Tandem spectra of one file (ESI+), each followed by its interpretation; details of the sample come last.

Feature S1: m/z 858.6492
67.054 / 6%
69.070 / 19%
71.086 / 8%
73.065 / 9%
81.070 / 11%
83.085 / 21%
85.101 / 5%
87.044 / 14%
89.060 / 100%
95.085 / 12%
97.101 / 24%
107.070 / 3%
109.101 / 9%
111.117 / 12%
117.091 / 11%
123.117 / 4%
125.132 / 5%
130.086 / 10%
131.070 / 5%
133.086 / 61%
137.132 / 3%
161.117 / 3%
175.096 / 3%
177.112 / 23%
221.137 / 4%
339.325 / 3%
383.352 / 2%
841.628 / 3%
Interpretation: C44H92NO14+; most likely C44H88O14 as [M+NH4]+. No structure assigned. Observed at 522 s.
Ranked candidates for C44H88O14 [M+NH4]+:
  CCCCCCCCC=CCCCCCCCCOCCOCCOCCOCCOCCOCCOCCOCCOCCOCCOCCOCCOCCO (in silico): 14%
  something else: 86%
Peak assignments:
  m/z 221.137 C10H21O5+
  m/z 177.112 C8H17O4+
  m/z 133.086 C6H13O3+
  m/z 131.070 C6H11O3+
  m/z 125.132 C9H17+
  m/z 117.091 C6H13O2+
  m/z 111.117 C8H15+
  m/z 109.101 C8H13+
  m/z 97.101 C7H13+
  m/z 95.085 C7H11+
  m/z 89.060 C4H9O2+
  m/z 87.044 C4H7O2+
  m/z 85.101 C6H13+
  m/z 83.085 C6H11+
  m/z 81.070 C6H9+
  m/z 73.065 C4H9O+
  m/z 71.086 C5H11+
  m/z 69.070 C5H9+
  m/z 67.054 C5H7+

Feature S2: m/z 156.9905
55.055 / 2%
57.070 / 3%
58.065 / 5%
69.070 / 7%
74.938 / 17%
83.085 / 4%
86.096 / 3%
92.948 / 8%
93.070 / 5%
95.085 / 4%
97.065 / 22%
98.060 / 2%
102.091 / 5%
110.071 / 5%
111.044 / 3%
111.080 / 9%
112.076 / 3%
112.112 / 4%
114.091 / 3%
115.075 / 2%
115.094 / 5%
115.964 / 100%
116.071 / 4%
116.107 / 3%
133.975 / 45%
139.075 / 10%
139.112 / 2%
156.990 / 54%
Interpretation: Reads as inorganic or metal-containing ion. A better scan would help confirm this. Observed at 523 s.

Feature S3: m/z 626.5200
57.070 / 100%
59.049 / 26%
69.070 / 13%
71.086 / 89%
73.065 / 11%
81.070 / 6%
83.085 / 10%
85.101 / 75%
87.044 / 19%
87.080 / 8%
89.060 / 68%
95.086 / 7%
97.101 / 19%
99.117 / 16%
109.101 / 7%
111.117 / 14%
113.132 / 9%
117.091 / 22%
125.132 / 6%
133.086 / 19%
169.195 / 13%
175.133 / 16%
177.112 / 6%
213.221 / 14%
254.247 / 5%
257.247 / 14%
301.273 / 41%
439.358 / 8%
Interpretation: [M+NH4]+ of C33H68O9; a weak lead is CCCCCCCCCCCCCCOCC(C)OCC(C)OCC(C)OCCOCCOCCOCCOCCO or something close to it. Class: Organooxygen compounds. Observed at 524 s.
Peak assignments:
  m/z 301.273 C18H37O3+
  m/z 257.247 C16H33O2+
  m/z 254.247 C16H32NO+
  m/z 213.221 C14H29O+
  m/z 175.133 C9H19O3+
  m/z 169.195 C12H25+
  m/z 125.132 C9H17+
  m/z 117.091 C6H13O2+
  m/z 113.132 C8H17+
  m/z 111.117 C8H15+
  m/z 109.101 C8H13+
  m/z 99.117 C7H15+
  m/z 97.101 C7H13+
  m/z 95.086 C7H11+
  m/z 87.080 C5H11O+
  m/z 87.044 C4H7O2+
  m/z 85.101 C6H13+
  m/z 83.085 C6H11+
  m/z 81.070 C6H9+
  m/z 73.065 C4H9O+
  m/z 71.086 C5H11+
  m/z 69.070 C5H9+
  m/z 59.049 C3H7O+
  m/z 57.070 C4H9+

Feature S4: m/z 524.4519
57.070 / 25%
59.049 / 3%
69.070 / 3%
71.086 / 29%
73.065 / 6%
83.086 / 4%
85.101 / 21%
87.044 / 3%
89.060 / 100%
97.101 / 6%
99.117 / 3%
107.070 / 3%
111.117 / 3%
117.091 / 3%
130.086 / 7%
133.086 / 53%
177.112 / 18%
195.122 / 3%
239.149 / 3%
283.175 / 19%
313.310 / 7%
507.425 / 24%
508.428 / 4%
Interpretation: [M+NH4]+ of C28H58O7; a weak lead is CCCCCCCCCCCCCCCCOCCOCCOCCOCCOCCOCCO or something close to it. Class: Organooxygen compounds. Observed at 526 s.
Ranked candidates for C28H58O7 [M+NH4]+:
  CCCCCCCCCCCCCCCCOCCOCCOCCOCCOCCOCCO: 65%
  something else: 35%
Peak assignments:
  m/z 507.425 C28H59O7+ loss of NH3
  m/z 283.175 C12H27O7+
  m/z 97.101 C7H13+
  m/z 85.101 C6H13+
  m/z 73.065 C4H9O+
  m/z 71.086 C5H11+
  m/z 57.070 C4H9+

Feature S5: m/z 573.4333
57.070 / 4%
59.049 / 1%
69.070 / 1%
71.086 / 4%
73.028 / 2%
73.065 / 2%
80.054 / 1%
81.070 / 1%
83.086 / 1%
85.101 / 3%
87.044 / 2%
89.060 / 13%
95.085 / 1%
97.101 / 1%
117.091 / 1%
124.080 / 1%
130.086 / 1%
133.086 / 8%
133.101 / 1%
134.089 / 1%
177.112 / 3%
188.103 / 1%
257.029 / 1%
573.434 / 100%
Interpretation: [M+Na]+ of C30H62O8; a weak lead is CCCCCCCCCCCCCCCCOCCOCCOCCOCCOCCOCCOCCO or something close to it. This ion alone may not settle the call. Observed at 526 s.
Peak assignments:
  m/z 573.434 precursor
  m/z 133.101 C10H13+
  m/z 117.091 C6H13O2+
  m/z 97.101 C7H13+
  m/z 95.085 C7H11+
  m/z 87.044 C4H7O2+
  m/z 85.101 C6H13+
  m/z 83.086 C6H11+
  m/z 81.070 C6H9+
  m/z 73.065 C4H9O+
  m/z 73.028 C3H5O2+
  m/z 71.086 C5H11+
  m/z 69.070 C5H9+
  m/z 59.049 C3H7O+
  m/z 57.070 C4H9+

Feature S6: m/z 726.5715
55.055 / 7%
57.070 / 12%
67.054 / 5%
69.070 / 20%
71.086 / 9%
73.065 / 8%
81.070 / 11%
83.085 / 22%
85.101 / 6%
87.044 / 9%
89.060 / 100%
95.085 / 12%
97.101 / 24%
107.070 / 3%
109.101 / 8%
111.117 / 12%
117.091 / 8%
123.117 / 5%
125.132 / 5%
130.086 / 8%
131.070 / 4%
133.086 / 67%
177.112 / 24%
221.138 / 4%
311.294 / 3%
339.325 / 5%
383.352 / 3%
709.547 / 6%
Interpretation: [M+NH4]+ of C38H76O11; a weak lead is CCCCCCCCC=CCCCCCCCCOCCOCCOCCOCCOCCOCCOCCOCCOCCOCCO or something close to it. Class: Organooxygen compounds. Observed at 527 s.
Ranked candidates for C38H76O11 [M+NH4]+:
  CCCCCCCCC=CCCCCCCCCOCCOCCOCCOCCOCCOCCOCCOCCOCCOCCO: 63%
  something else: 37%
Peak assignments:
  m/z 709.547 C38H77O11+ loss of NH3
  m/z 339.325 C22H43O2+
  m/z 125.132 C9H17+
  m/z 123.117 C9H15+
  m/z 117.091 C6H13O2+
  m/z 111.117 C8H15+
  m/z 109.101 C8H13+
  m/z 97.101 C7H13+
  m/z 95.085 C7H11+
  m/z 87.044 C4H7O2+
  m/z 85.101 C6H13+
  m/z 83.085 C6H11+
  m/z 81.070 C6H9+
  m/z 73.065 C4H9O+
  m/z 71.086 C5H11+
  m/z 69.070 C5H9+
  m/z 67.054 C5H7+
  m/z 57.070 C4H9+
  m/z 55.055 C4H7+

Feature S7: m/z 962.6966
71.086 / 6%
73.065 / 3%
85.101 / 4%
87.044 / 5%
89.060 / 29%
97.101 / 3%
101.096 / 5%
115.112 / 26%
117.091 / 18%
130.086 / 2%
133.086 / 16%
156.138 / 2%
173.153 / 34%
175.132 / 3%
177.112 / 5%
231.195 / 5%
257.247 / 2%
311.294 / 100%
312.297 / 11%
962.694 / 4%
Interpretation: C48H100NO17+; most likely C48H96O17 as [M+NH4]+. No structure assigned. Observed at 528 s.
Ranked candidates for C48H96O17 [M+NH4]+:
  CCCCCCCCCCCCCCCCCC(=O)OCCOCCOCCOCCOCCOCCOCCOCCOCCOCCOCCOCCOCCOCCOCCO (in silico): 20%
  something else: 80%
Peak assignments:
  m/z 962.694 precursor
  m/z 311.294 C20H39O2+
  m/z 231.195 C13H27O3+
  m/z 177.112 C8H17O4+
  m/z 173.153 C10H21O2+
  m/z 133.086 C6H13O3+
  m/z 117.091 C6H13O2+
  m/z 115.112 C7H15O+
  m/z 101.096 C6H13O+
  m/z 89.060 C4H9O2+
  m/z 87.044 C4H7O2+
  m/z 85.101 C6H13+
  m/z 71.086 C5H11+

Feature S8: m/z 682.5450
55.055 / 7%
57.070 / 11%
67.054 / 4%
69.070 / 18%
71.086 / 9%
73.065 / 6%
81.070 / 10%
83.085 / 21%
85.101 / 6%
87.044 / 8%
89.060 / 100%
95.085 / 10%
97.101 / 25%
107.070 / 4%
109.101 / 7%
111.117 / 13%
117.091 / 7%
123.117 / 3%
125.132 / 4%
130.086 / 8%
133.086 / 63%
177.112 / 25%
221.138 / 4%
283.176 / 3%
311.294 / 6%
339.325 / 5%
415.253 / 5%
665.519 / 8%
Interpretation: [M+NH4]+ of C36H72O10; a weak lead is CCCCCCCCC=CCCCCCCCCOCCOCCOCCOCCOCCOCCOCCOCCOCCO or something close to it. Class: Organooxygen compounds. Observed at 529 s.
Ranked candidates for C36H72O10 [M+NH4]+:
  CCCCCCCCC=CCCCCCCCCOCCOCCOCCOCCOCCOCCOCCOCCOCCO: 58%
  something else: 42%
Peak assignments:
  m/z 665.519 C36H73O10+ loss of NH3
  m/z 415.253 C18H39O10+
  m/z 339.325 C22H43O2+
  m/z 311.294 C20H39O2+
  m/z 125.132 C9H17+
  m/z 117.091 C6H13O2+
  m/z 111.117 C8H15+
  m/z 109.101 C8H13+
  m/z 97.101 C7H13+
  m/z 95.085 C7H11+
  m/z 87.044 C4H7O2+
  m/z 85.101 C6H13+
  m/z 83.085 C6H11+
  m/z 81.070 C6H9+
  m/z 73.065 C4H9O+
  m/z 71.086 C5H11+
  m/z 69.070 C5H9+
  m/z 67.054 C5H7+
  m/z 57.070 C4H9+
  m/z 55.055 C4H7+

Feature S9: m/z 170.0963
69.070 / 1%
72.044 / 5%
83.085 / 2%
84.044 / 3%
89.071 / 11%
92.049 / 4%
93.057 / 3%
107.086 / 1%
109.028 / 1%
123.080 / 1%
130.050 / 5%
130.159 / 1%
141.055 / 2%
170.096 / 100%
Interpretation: The ion is C12H12N+. May be an in-source fragment. Observed at 530 s.

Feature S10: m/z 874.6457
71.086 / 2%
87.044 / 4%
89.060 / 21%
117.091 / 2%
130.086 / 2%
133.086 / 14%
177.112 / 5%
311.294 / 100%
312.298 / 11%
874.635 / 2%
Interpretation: C44H92NO15+; most likely C44H88O15 as [M+NH4]+. No structure assigned. Observed at 531 s.
Ranked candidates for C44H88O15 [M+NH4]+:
  CCCCCCCCCCCCCCCCCC(=O)OCCOCCOCCOCCOCCOCCOCCOCCOCCOCCOCCOCCOCCO (in silico): 22%
  something else: 78%
Peak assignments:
  m/z 311.294 C20H39O2+
  m/z 177.112 C8H17O4+
  m/z 133.086 C6H13O3+
  m/z 89.060 C4H9O2+

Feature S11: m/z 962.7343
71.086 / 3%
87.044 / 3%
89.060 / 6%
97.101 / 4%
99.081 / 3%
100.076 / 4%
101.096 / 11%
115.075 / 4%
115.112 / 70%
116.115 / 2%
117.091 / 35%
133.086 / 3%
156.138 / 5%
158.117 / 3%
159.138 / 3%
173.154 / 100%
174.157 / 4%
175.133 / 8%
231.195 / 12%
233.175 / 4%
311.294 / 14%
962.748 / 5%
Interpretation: Best ion formula, uncertain: C49H104NO16+. Observed at 531 s.
Ranked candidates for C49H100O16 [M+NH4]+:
  CCCCOCC(C)OCC(C)OCC(C)OCC(C)OCC(C)OCC(C)OCC(C)OCC(C)OCC(C)OCC(C)OCC(C)OCC(C)OCC(C)OCC(C)OCC(C)O (in silico): 13%
  something else: 87%
Peak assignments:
  m/z 311.294 C20H39O2+
  m/z 233.175 C12H25O4+
  m/z 231.195 C13H27O3+
  m/z 175.133 C9H19O3+
  m/z 173.154 C10H21O2+
  m/z 156.138 C9H18NO+
  m/z 117.091 C6H13O2+
  m/z 115.112 C7H15O+
  m/z 115.075 C6H11O2+
  m/z 101.096 C6H13O+
  m/z 97.101 C7H13+
  m/z 89.060 C4H9O2+

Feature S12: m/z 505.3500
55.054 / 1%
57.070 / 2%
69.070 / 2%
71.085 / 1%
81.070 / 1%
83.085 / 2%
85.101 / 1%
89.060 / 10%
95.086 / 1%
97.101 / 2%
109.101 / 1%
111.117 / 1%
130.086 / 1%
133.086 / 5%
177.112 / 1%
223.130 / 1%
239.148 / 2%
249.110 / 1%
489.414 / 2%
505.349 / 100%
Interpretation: Best ion formula, uncertain: C28H50NaO6+. This ion alone may not settle the call. Observed at 534 s.
Peak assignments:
  m/z 505.349 precursor
  m/z 249.110 C12H18NaO4+
  m/z 239.148 C10H23O6+
  m/z 223.130 C11H20NaO3+
  m/z 111.117 C8H15+
  m/z 109.101 C8H13+
  m/z 97.101 C7H13+
  m/z 95.086 C7H11+
  m/z 85.101 C6H13+
  m/z 83.085 C6H11+
  m/z 81.070 C6H9+
  m/z 71.085 C5H11+
  m/z 69.070 C5H9+
  m/z 57.070 C4H9+
  m/z 55.054 C4H7+

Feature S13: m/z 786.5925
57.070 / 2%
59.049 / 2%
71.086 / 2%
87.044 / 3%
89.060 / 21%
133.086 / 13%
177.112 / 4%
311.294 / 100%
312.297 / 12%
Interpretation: [M+NH4]+ of C40H80O13; a weak lead is CCCCCCCCCCCCCCCCCC(=O)OCCOCCOCCOCCOCCOCCOCCOCCOCCOCCOCCO or something close to it. Class: Fatty Acyls. Observed at 535 s.
Ranked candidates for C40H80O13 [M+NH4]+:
  CCCCCCCCCCCCCCCCCC(=O)OCCOCCOCCOCCOCCOCCOCCOCCOCCOCCOCCO: 68%
  something else: 32%
Peak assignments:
  m/z 311.294 C20H39O2+
  m/z 133.086 C6H13O3+
  m/z 89.060 C4H9O2+

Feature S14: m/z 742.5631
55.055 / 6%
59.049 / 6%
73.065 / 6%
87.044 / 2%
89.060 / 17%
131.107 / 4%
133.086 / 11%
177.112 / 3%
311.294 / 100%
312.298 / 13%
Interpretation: Fragments with one fitting formula: 133.086 C6H13O3+, 89.060 C4H9O2+, 73.065 C4H9O+, 59.049 C3H7O+, 55.055 C4H7+. Possible markers: 89.060 (polyethylene glycol unit). Observed at 536 s.

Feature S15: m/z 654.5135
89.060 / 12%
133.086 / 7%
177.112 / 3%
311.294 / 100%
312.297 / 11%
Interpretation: Likely CCCCCCCCCCCCCCCCCC(=O)OCCOCCOCCOCCOCCOCCOCCOCCO or a close isomer (C34H68O10, [M+NH4]+). Class: Fatty Acyls. Observed at 539 s.
Ranked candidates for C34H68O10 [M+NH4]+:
  CCCCCCCCCCCCCCCCCC(=O)OCCOCCOCCOCCOCCOCCOCCOCCO: 74%
  something else: 26%
Peak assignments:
  m/z 311.294 C20H39O2+

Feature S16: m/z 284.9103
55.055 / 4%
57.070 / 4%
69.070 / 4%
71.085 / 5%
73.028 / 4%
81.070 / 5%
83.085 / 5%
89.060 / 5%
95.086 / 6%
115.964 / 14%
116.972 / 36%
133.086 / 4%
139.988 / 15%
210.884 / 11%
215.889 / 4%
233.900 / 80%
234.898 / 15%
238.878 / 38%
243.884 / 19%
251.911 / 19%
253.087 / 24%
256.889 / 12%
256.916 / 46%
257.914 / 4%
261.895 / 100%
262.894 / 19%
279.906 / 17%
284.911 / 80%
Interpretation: Reads as inorganic or metal-containing ion. Observed at 539 s.

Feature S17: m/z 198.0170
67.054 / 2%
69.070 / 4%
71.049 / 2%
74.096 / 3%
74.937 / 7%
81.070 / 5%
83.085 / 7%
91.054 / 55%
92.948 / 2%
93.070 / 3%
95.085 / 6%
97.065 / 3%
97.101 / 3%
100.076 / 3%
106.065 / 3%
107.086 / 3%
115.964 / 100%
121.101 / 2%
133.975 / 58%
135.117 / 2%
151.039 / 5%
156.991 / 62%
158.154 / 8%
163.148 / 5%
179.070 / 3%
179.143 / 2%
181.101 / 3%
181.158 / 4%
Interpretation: Unassigned. Observed at 540 s.

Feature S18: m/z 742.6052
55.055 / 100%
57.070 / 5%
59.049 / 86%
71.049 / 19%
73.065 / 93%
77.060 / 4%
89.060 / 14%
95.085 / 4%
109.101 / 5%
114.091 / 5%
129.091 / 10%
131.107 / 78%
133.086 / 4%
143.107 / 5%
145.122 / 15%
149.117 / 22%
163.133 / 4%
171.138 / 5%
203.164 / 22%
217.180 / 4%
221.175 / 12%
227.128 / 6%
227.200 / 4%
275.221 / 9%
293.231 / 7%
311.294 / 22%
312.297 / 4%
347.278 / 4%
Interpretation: Fragments with one fitting formula: 171.138 C10H19O2+, 149.117 C7H17O3+, 145.122 C8H17O2+, 143.107 C8H15O2+, 131.107 C7H15O2+, 129.091 C7H13O2+, 114.091 C6H12NO+, 109.101 C8H13+, 89.060 C4H9O2+, 73.065 C4H9O+, 71.049 C4H7O+, 59.049 C3H7O+, 55.055 C4H7+. Observed at 541 s.

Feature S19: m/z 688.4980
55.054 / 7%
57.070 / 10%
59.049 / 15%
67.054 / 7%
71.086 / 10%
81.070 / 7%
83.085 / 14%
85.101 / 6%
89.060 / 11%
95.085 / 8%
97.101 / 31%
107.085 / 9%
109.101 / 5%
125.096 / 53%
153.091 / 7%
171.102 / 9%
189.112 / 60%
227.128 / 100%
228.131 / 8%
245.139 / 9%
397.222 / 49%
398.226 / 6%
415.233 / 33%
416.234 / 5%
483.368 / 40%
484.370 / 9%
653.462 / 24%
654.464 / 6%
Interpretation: Best ion formula, uncertain: C37H70NO10+. Observed at 542 s.
Peak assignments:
  m/z 653.462 C37H65O9+ loss of H2O + NH3
  m/z 483.368 C28H51O6+
  m/z 415.233 C21H35O8+
  m/z 245.139 C12H21O5+
  m/z 227.128 C12H19O4+
  m/z 189.112 C9H17O4+
  m/z 171.102 C9H15O3+
  m/z 153.091 C9H13O2+
  m/z 125.096 C8H13O+
  m/z 109.101 C8H13+
  m/z 107.085 C8H11+
  m/z 97.101 C7H13+
  m/z 95.085 C7H11+
  m/z 85.101 C6H13+
  m/z 83.085 C6H11+
  m/z 81.070 C6H9+
  m/z 71.086 C5H11+
  m/z 67.054 C5H7+
  m/z 59.049 C3H7O+
  m/z 57.070 C4H9+
  m/z 55.054 C4H7+

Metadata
Source given for the study: built environment
Acquired on: Q Exactive
Method: C18 positive ESI Q Exactive Plus
Setting: office building
Material: metal surface swab
Surface location: elevator_floorButton
Extract: 50% ethanol
Dataset: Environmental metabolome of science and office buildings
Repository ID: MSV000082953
